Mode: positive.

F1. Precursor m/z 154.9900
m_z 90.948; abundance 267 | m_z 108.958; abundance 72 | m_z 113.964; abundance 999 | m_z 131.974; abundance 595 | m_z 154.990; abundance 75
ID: Reads as iron adduct ion (FeC4H7N2O+). Confidence 0.92. Retention 554 s.

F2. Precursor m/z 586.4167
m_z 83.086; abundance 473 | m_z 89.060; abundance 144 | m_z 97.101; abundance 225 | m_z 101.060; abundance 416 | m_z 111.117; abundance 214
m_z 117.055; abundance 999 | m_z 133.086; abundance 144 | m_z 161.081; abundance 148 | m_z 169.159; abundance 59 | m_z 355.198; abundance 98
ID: Tentative composition C28H60NO11+. This spectrum alone may not be enough to confirm it. Confidence 0.63. Retention 557 s.
Assigned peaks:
- 169.159 C11H21O+
- 161.081 C7H13O4+
- 133.086 C6H13O3+
- 117.055 C5H9O3+
- 111.117 C8H15+
- 101.060 C5H9O2+
- 97.101 C7H13+
- 89.060 C4H9O2+
- 83.086 C6H11+

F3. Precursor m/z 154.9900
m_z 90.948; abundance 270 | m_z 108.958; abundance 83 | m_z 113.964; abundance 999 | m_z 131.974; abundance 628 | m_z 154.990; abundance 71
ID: Reads as iron adduct ion (FeC4H7N2O+). Confidence 0.92. Retention 563 s.

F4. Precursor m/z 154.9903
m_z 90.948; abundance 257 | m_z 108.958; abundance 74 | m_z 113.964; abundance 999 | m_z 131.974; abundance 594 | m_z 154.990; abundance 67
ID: Reads as iron adduct ion (FeC4H7N2O+). Confidence 0.92. Retention 568 s.

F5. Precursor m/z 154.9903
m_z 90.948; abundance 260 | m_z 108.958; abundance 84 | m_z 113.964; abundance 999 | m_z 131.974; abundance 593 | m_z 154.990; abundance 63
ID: Likely inorganic or metal-containing ion. Confidence 0.80. Retention 575 s.

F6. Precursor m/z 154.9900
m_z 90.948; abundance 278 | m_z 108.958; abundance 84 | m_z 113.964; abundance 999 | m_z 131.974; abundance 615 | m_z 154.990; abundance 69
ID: Reads as iron adduct ion (FeC4H7N2O+). Confidence 0.92. Retention 581 s.

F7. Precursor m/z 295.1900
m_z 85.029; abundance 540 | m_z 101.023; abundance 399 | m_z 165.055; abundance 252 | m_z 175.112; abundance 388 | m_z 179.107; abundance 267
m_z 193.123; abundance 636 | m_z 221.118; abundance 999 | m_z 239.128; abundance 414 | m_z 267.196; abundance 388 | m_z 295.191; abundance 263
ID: Likely formula C17H26O4 ([M+H]+, ion C17H27O4+). Confidence 0.84. Retention 582 s.
Assigned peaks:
- 295.191 C17H27O4+ precursor
- 267.196 C16H27O3+ (CO lost)
- 239.128 C13H19O4+ (C4H8 lost)
- 221.118 C13H17O3+ (C4H10O lost)
- 193.123 C12H17O2+
- 179.107 C11H15O2+
- 175.112 C12H15O+
- 165.055 C9H9O3+
- 101.023 C4H5O3+
- 85.029 C4H5O2+

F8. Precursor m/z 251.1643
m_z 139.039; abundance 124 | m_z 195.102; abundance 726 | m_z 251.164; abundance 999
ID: Tentatively 3,5-Di-Tert-Butyl-4-Hydroxybenzoic Acid, CC(C)(C)c1cc(C(=O)O)cc(C(C)(C)C)c1O (C15H22O3, [M+H]+). Class: Benzene and substituted derivatives. Confidence 0.57. Retention 584 s.
Assigned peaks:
- 251.164 C15H23O3+ precursor
- 195.102 C11H15O3+ (C4H8 lost)
- 139.039 C7H7O3+
Structure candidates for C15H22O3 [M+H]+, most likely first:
- 3,5-Di-Tert-Butyl-4-Hydroxybenzoic Acid, CC(C)(C)c1cc(C(=O)O)cc(C(C)(C)C)c1O 0.57
- none of these 0.43

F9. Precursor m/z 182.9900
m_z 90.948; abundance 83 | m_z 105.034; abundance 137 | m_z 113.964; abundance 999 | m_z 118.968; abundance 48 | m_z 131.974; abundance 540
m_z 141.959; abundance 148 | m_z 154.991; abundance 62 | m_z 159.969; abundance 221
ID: Likely inorganic or metal-containing ion. Confidence 0.80. Retention 586 s.

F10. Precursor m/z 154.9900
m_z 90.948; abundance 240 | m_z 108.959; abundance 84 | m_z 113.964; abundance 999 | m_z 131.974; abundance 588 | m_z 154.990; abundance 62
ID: Reads as iron adduct ion (FeC4H7N2O+). Confidence 0.92. Retention 587 s.

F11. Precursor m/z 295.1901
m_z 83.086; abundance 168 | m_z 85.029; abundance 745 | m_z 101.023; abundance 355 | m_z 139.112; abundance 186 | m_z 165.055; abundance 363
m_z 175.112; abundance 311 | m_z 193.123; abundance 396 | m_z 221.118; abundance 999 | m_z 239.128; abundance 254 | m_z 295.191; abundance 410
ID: Likely formula C17H26O4 ([M+H]+, ion C17H27O4+). Confidence 0.85. Retention 588 s.
Assigned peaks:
- 295.191 C17H27O4+ precursor
- 239.128 C13H19O4+ (C4H8 lost)
- 221.118 C13H17O3+ (C4H10O lost)
- 193.123 C12H17O2+
- 175.112 C12H15O+
- 165.055 C9H9O3+
- 139.112 C9H15O+
- 101.023 C4H5O3+
- 85.029 C4H5O2+
- 83.086 C6H11+

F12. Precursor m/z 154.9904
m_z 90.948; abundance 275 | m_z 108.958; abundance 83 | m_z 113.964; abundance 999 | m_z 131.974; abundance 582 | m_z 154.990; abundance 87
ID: Reads as iron adduct ion (FeC4H7N2O+). Confidence 0.92. Retention 593 s.

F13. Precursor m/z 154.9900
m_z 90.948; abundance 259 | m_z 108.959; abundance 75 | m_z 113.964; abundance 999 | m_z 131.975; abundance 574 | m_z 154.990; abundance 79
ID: Reads as iron adduct ion (FeC4H7N2O+). Confidence 0.92. Retention 600 s.

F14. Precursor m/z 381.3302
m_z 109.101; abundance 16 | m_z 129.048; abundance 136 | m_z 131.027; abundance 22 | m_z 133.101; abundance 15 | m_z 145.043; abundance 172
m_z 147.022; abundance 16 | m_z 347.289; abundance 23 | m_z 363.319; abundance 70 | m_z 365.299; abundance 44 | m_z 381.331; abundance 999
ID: Precursor loses H2O to 363.319. Low-mass fragments fit 133.101 C10H13+, 109.101 C8H13+. Retention 605 s.

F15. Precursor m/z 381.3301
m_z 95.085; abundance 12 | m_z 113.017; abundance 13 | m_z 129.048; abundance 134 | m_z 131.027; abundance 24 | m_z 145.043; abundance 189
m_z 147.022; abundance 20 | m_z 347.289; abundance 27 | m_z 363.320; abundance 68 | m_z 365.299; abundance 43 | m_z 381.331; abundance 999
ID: Precursor loses H2O to 363.320. Low-mass fragments fit 95.085 C7H11+. Retention 611 s.

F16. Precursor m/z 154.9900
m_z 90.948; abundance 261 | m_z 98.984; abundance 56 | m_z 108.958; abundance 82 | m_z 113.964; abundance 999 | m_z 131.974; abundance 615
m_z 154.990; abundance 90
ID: Likely inorganic or metal-containing ion. Confidence 0.80. Retention 612 s.

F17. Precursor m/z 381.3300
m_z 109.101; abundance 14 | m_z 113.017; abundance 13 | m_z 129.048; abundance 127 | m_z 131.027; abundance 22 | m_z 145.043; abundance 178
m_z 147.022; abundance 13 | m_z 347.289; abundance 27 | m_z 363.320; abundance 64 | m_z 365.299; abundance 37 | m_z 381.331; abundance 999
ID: Precursor loses H2O to 363.320. Low-mass fragments fit 109.101 C8H13+. Retention 625 s.

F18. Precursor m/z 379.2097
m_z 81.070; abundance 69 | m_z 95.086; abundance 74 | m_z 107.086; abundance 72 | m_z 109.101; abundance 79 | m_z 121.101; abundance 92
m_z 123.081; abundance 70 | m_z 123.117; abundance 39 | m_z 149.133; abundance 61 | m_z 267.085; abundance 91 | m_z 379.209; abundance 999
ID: Tentative composition C19H32NaO6+. A better scan would help confirm this. Confidence 0.82. Retention 625 s.
Assigned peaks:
- 379.209 C19H32NaO6+ precursor
- 267.085 C11H16NaO6+
- 149.133 C11H17+
- 123.117 C9H15+
- 123.081 C8H11O+
- 121.101 C9H13+
- 109.101 C8H13+
- 107.086 C8H11+
- 95.086 C7H11+
- 81.070 C6H9+

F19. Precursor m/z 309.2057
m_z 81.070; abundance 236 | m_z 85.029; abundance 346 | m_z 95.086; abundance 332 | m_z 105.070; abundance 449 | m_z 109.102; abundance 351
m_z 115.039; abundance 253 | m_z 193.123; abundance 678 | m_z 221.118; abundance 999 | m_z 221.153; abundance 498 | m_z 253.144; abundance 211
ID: Likely formula C18H28O4 ([M+H]+, ion C18H29O4+). Confidence 0.82. Retention 633 s.
Assigned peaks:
- 253.144 C14H21O4+ (C4H8 lost)
- 221.153 C14H21O2+ (C4H8O2 lost)
- 221.118 C13H17O3+ (C5H12O lost)
- 193.123 C12H17O2+
- 115.039 C5H7O3+
- 109.102 C8H13+
- 105.070 C8H9+
- 95.086 C7H11+
- 85.029 C4H5O2+
- 81.070 C6H9+

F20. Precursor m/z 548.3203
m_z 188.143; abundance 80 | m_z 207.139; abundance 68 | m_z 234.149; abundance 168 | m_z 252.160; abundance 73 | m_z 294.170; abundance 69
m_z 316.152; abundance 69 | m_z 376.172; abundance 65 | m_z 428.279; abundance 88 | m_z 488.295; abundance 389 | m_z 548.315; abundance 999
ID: No confident match or formula. Retention 651 s.

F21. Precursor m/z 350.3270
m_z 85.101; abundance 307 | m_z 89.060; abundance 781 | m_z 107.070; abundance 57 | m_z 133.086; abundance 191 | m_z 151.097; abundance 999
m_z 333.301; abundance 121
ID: Tentatively 2-[2-(2-tridecoxyethoxy)ethoxy]ethanol, CCCCCCCCCCCCCOCCOCCOCCO or a related isomer (C19H40O4, [M+NH4]+). Class: Organooxygen compounds. Confidence 0.57. Retention 657 s.
Assigned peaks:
- 333.301 C19H41O4+ (NH3 lost)
- 151.097 C6H15O4+
- 107.070 C4H11O3+
- 85.101 C6H13+
Structure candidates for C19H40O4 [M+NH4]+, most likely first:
- 2-[2-(2-tridecoxyethoxy)ethoxy]ethanol, CCCCCCCCCCCCCOCCOCCOCCO 0.57
- none of these 0.43

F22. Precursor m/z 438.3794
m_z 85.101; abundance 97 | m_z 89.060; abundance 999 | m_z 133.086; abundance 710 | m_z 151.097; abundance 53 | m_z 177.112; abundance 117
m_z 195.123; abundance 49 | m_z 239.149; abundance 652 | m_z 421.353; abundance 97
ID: Likely formula C23H48O6 ([M+NH4]+, ion C23H52NO6+). Class: Organooxygen compounds. Confidence 0.89. Retention 662 s.
Assigned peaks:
- 421.353 C23H49O6+ (NH3 lost)
- 239.149 C10H23O6+
- 195.123 C8H19O5+
- 151.097 C6H15O4+
- 85.101 C6H13+
Structure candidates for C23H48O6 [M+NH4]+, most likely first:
- 2-[2-[2-[2-(2-tridecoxyethoxy)ethoxy]ethoxy]ethoxy]ethanol, CCCCCCCCCCCCCOCCOCCOCCOCCOCCO 0.20
- CCCCCCCCCCCC(C)OCCOCCOCCOCCOCCO (in silico) 0.11
- none of these 0.69

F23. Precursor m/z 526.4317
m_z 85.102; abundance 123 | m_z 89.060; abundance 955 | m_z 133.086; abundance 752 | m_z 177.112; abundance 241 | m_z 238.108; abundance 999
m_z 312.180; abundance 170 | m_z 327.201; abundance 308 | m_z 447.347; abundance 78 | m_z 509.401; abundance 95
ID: Likely formula C27H56O8 ([M+NH4]+, ion C27H60NO8+). Class: Organooxygen compounds. Confidence 0.99. Retention 663 s.
Assigned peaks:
- 327.201 C14H31O8+
- 85.102 C6H13+
Structure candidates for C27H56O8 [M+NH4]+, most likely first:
- CCCCCCCCCCCCCOCCOCCOCCOCCOCCOCCOCCO 0.41
- CC(C)CCCCCCCCCCOCCOCCOCCOCCOCCOCCOCCO 0.06
- none of these 0.53

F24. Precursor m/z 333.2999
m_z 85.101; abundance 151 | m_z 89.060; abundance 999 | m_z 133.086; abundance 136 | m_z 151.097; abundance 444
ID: Tentatively 2-[2-(2-tridecoxyethoxy)ethoxy]ethanol, CCCCCCCCCCCCCOCCOCCOCCO or a related isomer (C19H40O4, [M+H]+). Class: Organooxygen compounds. Confidence 0.62. Retention 666 s.
Assigned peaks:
- 151.097 C6H15O4+
- 85.101 C6H13+
Structure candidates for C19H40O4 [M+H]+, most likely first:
- 2-[2-(2-tridecoxyethoxy)ethoxy]ethanol, CCCCCCCCCCCCCOCCOCCOCCO 0.62
- 2-[2-[2-(11-methyldodecoxy)ethoxy]ethoxy]ethanol, CC(C)CCCCCCCCCCOCCOCCOCCO 0.04
- none of these 0.34

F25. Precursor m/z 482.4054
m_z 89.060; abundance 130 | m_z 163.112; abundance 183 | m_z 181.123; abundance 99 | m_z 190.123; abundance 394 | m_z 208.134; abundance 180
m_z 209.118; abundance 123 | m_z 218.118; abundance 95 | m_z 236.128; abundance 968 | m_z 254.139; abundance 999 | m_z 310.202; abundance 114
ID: Ion formula C25H56NO7+; adduct and structure open. A better scan would help confirm this. Retention 668 s.

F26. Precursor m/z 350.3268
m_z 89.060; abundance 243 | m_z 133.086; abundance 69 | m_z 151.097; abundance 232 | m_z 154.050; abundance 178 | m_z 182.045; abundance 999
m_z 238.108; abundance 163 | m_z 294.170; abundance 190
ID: Ion formula C19H44NO4+; adduct and structure open. Retention 669 s.

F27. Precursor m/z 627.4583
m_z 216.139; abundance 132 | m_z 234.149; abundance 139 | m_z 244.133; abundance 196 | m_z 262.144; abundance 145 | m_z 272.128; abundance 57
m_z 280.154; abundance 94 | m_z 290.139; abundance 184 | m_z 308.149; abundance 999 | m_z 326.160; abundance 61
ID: Tentative formulas, best first: C34H63N2O8+ 0.70. Assuming C34H63N2O8+: peaks explained: 326.160 C16H24NO6+, 308.149 C16H22NO5+, 290.139 C16H20NO4+, 280.154 C15H22NO4+, 272.128 C16H18NO3+, 262.144 C15H20NO3+, 244.133 C15H18NO2+, 234.149 C14H20NO2+, 216.139 C14H18NO+. Retention 674 s.

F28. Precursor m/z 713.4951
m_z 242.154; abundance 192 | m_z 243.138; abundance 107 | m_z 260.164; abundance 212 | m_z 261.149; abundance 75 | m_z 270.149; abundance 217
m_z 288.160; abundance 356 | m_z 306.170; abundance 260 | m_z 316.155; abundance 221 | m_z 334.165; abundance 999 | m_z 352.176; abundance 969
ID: Tentative formulas, best first: C38H69N2O10+ 0.30. Retention 674 s.

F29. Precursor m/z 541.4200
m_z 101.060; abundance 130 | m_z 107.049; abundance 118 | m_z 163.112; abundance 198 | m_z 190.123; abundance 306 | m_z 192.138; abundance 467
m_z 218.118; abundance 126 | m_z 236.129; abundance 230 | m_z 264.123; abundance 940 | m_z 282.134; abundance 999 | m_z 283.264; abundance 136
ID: Tentative formulas, best first: C30H57N2O6+ 0.14. Low-mass fragments fit 163.112 C11H15O+, 107.049 C7H7O+, 101.060 C5H9O2+. Retention 675 s.

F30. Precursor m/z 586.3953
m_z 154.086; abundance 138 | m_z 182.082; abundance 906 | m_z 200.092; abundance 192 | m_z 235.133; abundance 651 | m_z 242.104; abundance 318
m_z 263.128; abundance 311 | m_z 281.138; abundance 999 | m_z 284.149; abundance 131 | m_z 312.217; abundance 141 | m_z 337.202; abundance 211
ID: Tentative composition C31H56NO9+. Confidence 0.51. Retention 677 s.
Assigned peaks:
- 337.202 C19H29O5+
- 312.217 C17H30NO4+
- 284.149 C14H22NO5+
- 281.138 C15H21O5+
- 263.128 C15H19O4+
- 242.104 C11H16NO5+
- 235.133 C14H19O3+
- 200.092 C9H14NO4+
- 182.082 C9H12NO3+
- 154.086 C8H12NO2+

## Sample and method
Organism: Pseudo-nitzschia subpacifica
Mass spectrometer: Q-Exactive
Preparation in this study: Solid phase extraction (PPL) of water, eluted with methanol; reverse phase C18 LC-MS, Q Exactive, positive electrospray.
Sample metadata: material: culture dissolved organic matter; extract: filtered (DOM)
Study: Pseudonitzschia Metabolomes
